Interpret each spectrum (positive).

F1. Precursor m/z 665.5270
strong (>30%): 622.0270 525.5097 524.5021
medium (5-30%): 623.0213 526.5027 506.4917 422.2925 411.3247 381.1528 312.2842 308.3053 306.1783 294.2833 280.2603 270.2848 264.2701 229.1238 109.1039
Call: Tentative composition C35H74N2O7P+. Observed at 12.6 min.

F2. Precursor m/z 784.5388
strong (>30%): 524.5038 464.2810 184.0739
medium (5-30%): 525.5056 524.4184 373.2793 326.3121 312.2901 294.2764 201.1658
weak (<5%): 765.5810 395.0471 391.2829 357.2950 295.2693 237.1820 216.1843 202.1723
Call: Likely formula C39H78NO12P ([M+H]+, ion C39H79NO12P+). Likely class: Sphingolipids. Observed at 12.6 min.

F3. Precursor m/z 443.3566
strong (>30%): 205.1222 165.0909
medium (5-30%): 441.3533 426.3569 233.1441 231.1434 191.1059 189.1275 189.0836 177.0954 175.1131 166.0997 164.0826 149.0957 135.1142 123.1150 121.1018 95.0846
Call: Tentative composition C29H47O3+. Likely class: Prenol lipids. Observed at 12.6 min.

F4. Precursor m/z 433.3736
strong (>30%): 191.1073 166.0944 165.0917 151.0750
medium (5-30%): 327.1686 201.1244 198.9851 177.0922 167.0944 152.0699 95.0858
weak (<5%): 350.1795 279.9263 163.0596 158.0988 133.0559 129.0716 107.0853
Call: Low-mass fragments fit 165.0917 C10H13O2+, 95.0858 C7H11+. Observed at 13.1 min.

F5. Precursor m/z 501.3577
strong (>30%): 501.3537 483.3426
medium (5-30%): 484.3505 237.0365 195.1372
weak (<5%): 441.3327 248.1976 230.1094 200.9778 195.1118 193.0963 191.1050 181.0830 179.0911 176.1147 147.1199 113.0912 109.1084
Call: Tentative formulas, best first: C26H49N2O7+, score 0.10. Precursor loses H2O to 483.3426. Observed at 13.2 min.

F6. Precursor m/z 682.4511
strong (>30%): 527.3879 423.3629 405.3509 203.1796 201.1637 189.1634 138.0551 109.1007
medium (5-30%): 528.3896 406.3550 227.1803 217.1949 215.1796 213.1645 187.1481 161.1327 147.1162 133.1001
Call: Tentatively 7-Epizucchini factor A, CC1(COC(=O)c2ccccc2)CCC2(C)CCC3(C)C4=C(CCC3(C)C2C1)C1(C)CCC(OC(=O)c2ccc(N)cc2)C(C)(C)C1CC4O or a related isomer (C44H59NO5, [M+H]+). Observed at 13.2 min.
Structure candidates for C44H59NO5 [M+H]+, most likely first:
  7-Epizucchini factor A, CC1(COC(=O)c2ccccc2)CCC2(C)CCC3(C)C4=C(CCC3(C)C2C1)C1(C)CCC(OC(=O)c2ccc(N)cc2)C(C)(C)C1CC4O: 0.30
  other: 0.70

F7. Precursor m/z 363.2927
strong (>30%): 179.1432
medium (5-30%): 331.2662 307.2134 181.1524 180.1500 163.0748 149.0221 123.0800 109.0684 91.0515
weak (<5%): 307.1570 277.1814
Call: Assigned ions: 179.1432 C12H19O+, 123.0800 C8H11O+. Likely formula C23H38O3 ([M+H]+, ion C23H39O3+). Observed at 13.3 min.
Structure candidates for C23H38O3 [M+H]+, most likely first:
  methyl 11-(3,4-dimethyl-5-pentylfuran-2-yl)undec-10-enoate, CCCCCc1oc(C=CCCCCCCCCC(=O)OC)c(C)c1C: 0.42
  other: 0.58

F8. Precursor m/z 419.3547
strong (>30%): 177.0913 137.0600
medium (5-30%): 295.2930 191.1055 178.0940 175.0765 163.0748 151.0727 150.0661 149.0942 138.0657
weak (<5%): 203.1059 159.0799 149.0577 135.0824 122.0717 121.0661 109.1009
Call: Likely formula C27H46O3 ([M+H]+, ion C27H47O3+). Likely class: Prenol lipids. Observed at 13.3 min.
Structure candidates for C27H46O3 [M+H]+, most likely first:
  Cc1cc(O)cc2c1OC(C)(CCCC(C)CCCC(C)CCCC(C)CO)CC2: 0.11
  other: 0.89

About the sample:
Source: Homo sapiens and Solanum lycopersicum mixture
Mass spectrometer: maXis
Preparation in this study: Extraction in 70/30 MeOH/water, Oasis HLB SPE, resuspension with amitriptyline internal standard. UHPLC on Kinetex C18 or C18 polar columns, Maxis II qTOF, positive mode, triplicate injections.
Sample: material: mixture of human serum (NIST SRM 1950), human fecal extracts and tomato seedling extract; serum percent: 25; extract: 70/30 methanol/water, SPE Oasis HLB
Study: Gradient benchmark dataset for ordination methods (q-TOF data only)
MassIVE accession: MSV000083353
